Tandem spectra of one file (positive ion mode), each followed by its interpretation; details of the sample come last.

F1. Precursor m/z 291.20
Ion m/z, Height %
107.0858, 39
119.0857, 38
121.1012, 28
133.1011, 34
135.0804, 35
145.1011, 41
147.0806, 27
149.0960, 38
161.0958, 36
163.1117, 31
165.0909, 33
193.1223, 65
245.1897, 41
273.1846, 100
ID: Unknown. It comes off at 241 s.

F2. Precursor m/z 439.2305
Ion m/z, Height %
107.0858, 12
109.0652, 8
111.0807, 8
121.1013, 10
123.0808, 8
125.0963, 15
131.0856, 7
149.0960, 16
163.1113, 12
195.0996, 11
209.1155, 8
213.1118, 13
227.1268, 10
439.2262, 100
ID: Fragments with one fitting formula: 149.0960 C10H13O+, 131.0856 C10H11+, 125.0963 C8H13O+, 123.0808 C8H11O+, 111.0807 C7H11O+, 109.0652 C7H9O+, 107.0858 C8H11+. It comes off at 242 s.

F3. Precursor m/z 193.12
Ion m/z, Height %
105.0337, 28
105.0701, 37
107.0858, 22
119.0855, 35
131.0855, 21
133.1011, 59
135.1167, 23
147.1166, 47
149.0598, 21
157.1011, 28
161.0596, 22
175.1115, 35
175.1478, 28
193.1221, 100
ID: Fragments with one fitting formula: 119.0855 C9H11+. It comes off at 243 s.

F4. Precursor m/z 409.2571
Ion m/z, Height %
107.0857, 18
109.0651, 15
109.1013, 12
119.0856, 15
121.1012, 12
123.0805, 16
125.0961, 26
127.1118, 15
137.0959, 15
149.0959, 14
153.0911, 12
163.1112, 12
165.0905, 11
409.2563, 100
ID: Fragments with one fitting formula: 149.0959 C10H13O+, 137.0959 C9H13O+, 127.1118 C8H15O+, 125.0961 C8H13O+, 123.0805 C8H11O+, 119.0856 C9H11+, 109.1013 C8H13+, 109.0651 C7H9O+, 107.0857 C8H11+. It comes off at 243 s.

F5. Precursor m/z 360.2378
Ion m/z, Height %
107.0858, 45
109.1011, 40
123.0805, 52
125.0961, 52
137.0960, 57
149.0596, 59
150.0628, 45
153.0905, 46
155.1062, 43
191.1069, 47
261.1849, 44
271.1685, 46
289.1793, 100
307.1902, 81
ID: Fragments with one fitting formula: 137.0960 C9H13O+, 125.0961 C8H13O+, 123.0805 C8H11O+, 109.1011 C8H13+, 107.0858 C8H11+. It comes off at 243 s.

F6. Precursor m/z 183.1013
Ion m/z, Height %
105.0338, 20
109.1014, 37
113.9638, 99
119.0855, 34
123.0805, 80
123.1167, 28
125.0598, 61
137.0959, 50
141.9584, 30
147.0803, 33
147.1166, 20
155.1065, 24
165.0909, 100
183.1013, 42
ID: Fragments with one fitting formula: 155.1065 C9H15O2+, 137.0959 C9H13O+, 125.0598 C7H9O2+, 123.1167 C9H15+, 123.0805 C8H11O+, 119.0855 C9H11+, 109.1014 C8H13+. It comes off at 243 s.

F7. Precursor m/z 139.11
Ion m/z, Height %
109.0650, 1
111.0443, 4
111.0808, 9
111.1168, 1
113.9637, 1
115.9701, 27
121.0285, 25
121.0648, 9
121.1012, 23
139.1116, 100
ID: Unknown. It comes off at 244 s.

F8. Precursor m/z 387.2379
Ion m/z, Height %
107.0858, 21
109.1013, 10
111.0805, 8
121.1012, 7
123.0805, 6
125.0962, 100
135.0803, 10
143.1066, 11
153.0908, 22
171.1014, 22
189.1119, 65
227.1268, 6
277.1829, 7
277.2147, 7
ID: Fragments with one fitting formula: 171.1014 C9H15O3+, 143.1066 C8H15O2+, 135.0803 C9H11O+, 125.0962 C8H13O+, 123.0805 C8H11O+, 111.0805 C7H11O+, 109.1013 C8H13+, 107.0858 C8H11+. It comes off at 245 s.

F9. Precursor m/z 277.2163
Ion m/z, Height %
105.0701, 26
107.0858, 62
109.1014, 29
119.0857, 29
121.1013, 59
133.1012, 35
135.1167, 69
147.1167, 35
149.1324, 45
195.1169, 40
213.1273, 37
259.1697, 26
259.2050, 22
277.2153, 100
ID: Fragments with one fitting formula: 149.1324 C11H17+, 147.1167 C11H15+, 135.1167 C10H15+, 119.0857 C9H11+, 109.1014 C8H13+, 107.0858 C8H11+, 105.0701 C8H9+. It comes off at 246 s.

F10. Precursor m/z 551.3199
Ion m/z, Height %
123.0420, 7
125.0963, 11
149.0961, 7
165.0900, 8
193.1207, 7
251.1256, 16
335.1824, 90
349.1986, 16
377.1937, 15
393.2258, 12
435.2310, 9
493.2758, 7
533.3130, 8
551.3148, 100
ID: Fragments with one fitting formula: 149.0961 C10H13O+, 125.0963 C8H13O+. It comes off at 249 s.

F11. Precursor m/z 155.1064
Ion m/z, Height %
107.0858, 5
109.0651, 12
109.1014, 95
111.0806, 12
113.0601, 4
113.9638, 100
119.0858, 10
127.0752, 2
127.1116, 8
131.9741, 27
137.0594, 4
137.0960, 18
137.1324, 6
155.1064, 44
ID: Fragments with one fitting formula: 137.0960 C9H13O+, 127.1116 C8H15O+, 111.0806 C7H11O+, 109.1014 C8H13+, 109.0651 C7H9O+. It comes off at 249 s.

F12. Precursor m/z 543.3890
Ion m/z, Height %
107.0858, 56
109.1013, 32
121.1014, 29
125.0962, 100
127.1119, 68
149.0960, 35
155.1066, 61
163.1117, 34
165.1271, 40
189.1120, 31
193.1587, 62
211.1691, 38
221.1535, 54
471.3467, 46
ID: Fragments with one fitting formula: 163.1117 C11H15O+, 155.1066 C9H15O2+, 149.0960 C10H13O+, 127.1119 C8H15O+, 125.0962 C8H13O+, 109.1013 C8H13+, 107.0858 C8H11+. It comes off at 250 s.

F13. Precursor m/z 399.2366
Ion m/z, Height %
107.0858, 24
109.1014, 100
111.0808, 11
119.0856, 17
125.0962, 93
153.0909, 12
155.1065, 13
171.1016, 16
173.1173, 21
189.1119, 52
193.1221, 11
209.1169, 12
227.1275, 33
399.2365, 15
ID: Fragments with one fitting formula: 173.1173 C9H17O3+, 171.1016 C9H15O3+, 155.1065 C9H15O2+, 125.0962 C8H13O+, 119.0856 C9H11+, 111.0808 C7H11O+, 109.1014 C8H13+, 107.0858 C8H11+. It comes off at 250 s.

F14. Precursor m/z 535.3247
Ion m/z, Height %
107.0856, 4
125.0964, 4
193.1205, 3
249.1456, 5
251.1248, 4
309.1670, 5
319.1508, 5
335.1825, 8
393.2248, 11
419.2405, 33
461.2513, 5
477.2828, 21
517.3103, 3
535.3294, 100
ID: Fragments with one fitting formula: 125.0964 C8H13O+, 107.0856 C8H11+. It comes off at 251 s.

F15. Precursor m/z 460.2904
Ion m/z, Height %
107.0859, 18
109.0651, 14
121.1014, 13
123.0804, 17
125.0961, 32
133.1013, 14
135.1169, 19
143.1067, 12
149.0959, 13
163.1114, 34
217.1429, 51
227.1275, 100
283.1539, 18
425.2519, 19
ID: Fragments with one fitting formula: 149.0959 C10H13O+, 143.1067 C8H15O2+, 135.1169 C10H15+, 125.0961 C8H13O+, 123.0804 C8H11O+, 109.0651 C7H9O+, 107.0859 C8H11+. It comes off at 251 s.

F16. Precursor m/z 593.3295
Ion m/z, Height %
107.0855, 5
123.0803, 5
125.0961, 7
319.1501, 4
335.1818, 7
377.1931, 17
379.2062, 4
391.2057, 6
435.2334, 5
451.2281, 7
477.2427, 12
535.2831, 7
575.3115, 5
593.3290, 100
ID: Fragments with one fitting formula: 125.0961 C8H13O+, 123.0803 C8H11O+, 107.0855 C8H11+. It comes off at 254 s.

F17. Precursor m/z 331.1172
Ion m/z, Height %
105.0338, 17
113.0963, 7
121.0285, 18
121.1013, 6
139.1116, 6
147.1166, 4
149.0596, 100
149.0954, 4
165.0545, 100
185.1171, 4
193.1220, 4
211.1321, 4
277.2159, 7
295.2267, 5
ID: Fragments with one fitting formula: 113.0963 C7H13O+. It comes off at 254 s.

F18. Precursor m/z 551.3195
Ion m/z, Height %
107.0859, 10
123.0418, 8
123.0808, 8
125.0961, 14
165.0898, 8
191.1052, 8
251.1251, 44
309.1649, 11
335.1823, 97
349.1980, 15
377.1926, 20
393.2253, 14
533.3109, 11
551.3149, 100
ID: Fragments with one fitting formula: 125.0961 C8H13O+, 123.0808 C8H11O+, 107.0859 C8H11+. It comes off at 254 s.

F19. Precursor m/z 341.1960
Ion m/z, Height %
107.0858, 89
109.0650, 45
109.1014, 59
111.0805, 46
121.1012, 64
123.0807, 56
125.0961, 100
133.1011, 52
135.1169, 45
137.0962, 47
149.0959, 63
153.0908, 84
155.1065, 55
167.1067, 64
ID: Fragments with one fitting formula: 155.1065 C9H15O2+, 149.0959 C10H13O+, 137.0962 C9H13O+, 135.1169 C10H15+, 125.0961 C8H13O+, 123.0807 C8H11O+, 111.0805 C7H11O+, 109.1014 C8H13+, 109.0650 C7H9O+, 107.0858 C8H11+. It comes off at 255 s.

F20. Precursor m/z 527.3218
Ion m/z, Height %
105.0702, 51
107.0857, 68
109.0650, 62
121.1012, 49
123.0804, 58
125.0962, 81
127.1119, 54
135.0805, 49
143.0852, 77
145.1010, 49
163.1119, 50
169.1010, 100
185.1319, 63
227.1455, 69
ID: Fragments with one fitting formula: 169.1010 C13H13+, 163.1119 C11H15O+, 145.1010 C11H13+, 143.0852 C11H11+, 135.0805 C9H11O+, 127.1119 C8H15O+, 125.0962 C8H13O+, 123.0804 C8H11O+, 109.0650 C7H9O+, 107.0857 C8H11+, 105.0702 C8H9+. It comes off at 255 s.

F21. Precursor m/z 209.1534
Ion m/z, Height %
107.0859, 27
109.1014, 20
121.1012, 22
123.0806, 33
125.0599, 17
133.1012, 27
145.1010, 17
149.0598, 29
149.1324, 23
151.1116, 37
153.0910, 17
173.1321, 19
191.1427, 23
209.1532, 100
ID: Fragments with one fitting formula: 151.1116 C10H15O+, 149.1324 C11H17+, 125.0599 C7H9O2+, 123.0806 C8H11O+, 109.1014 C8H13+, 107.0859 C8H11+. It comes off at 256 s.

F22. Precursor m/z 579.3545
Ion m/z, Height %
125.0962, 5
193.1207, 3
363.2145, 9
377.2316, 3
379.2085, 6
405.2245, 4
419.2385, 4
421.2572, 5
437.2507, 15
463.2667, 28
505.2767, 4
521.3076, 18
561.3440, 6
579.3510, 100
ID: Fragments with one fitting formula: 125.0962 C8H13O+. It comes off at 257 s.

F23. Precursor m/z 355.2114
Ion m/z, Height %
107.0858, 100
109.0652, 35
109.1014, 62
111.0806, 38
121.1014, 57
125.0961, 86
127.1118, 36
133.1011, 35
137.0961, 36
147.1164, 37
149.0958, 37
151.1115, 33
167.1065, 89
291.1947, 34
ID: Fragments with one fitting formula: 151.1115 C10H15O+, 149.0958 C10H13O+, 147.1164 C11H15+, 137.0961 C9H13O+, 127.1118 C8H15O+, 125.0961 C8H13O+, 111.0806 C7H11O+, 109.1014 C8H13+, 109.0652 C7H9O+, 107.0858 C8H11+. It comes off at 257 s.

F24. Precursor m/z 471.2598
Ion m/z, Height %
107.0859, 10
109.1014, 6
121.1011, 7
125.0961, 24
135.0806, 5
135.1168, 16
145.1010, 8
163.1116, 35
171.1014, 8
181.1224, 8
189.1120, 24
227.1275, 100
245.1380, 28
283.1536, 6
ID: Fragments with one fitting formula: 171.1014 C9H15O3+, 163.1116 C11H15O+, 145.1010 C11H13+, 135.1168 C10H15+, 135.0806 C9H11O+, 125.0961 C8H13O+, 109.1014 C8H13+, 107.0859 C8H11+. It comes off at 258 s.

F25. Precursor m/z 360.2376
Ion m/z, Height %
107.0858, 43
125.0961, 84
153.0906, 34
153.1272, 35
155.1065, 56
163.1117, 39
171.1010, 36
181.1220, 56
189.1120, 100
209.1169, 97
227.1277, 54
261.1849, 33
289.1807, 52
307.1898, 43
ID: Fragments with one fitting formula: 155.1065 C9H15O2+, 153.1272 C10H17O+, 125.0961 C8H13O+, 107.0858 C8H11+. It comes off at 259 s.

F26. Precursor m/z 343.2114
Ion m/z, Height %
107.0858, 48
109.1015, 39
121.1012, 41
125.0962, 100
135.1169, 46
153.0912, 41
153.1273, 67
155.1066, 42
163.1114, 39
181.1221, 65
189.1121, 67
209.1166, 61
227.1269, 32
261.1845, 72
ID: Fragments with one fitting formula: 155.1066 C9H15O2+, 153.1273 C10H17O+, 153.0912 C9H13O2+, 135.1169 C10H15+, 125.0962 C8H13O+, 109.1015 C8H13+, 107.0858 C8H11+. It comes off at 261 s.

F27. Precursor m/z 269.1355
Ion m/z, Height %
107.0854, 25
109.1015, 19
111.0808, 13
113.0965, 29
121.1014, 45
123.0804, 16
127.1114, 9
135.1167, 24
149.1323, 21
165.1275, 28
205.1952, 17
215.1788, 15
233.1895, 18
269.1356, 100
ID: Fragments with one fitting formula: 113.0965 C7H13O+, 111.0808 C7H11O+, 109.1015 C8H13+, 107.0854 C8H11+. It comes off at 261 s.

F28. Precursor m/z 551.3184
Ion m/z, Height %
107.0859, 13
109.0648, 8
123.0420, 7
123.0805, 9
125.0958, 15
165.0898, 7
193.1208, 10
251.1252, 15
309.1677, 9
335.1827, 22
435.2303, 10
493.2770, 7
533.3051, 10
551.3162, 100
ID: Fragments with one fitting formula: 125.0958 C8H13O+, 123.0805 C8H11O+, 109.0648 C7H9O+, 107.0859 C8H11+. It comes off at 262 s.

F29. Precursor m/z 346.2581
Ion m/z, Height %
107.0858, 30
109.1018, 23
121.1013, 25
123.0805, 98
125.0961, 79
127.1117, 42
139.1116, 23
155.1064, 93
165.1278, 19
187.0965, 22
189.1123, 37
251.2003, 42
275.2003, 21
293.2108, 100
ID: Fragments with one fitting formula: 155.1064 C9H15O2+, 139.1116 C9H15O+, 127.1117 C8H15O+, 125.0961 C8H13O+, 123.0805 C8H11O+, 109.1018 C8H13+, 107.0858 C8H11+. It comes off at 262 s.

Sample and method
The study covers: Homo sapiens, Felis catus
Mass spectrometer: qExactive
Extract: 70% methanol swab extract
Method: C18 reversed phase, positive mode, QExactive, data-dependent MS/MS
Dataset: Fermentation Festival Samples GNPS
Keywords: Fermentation
Repository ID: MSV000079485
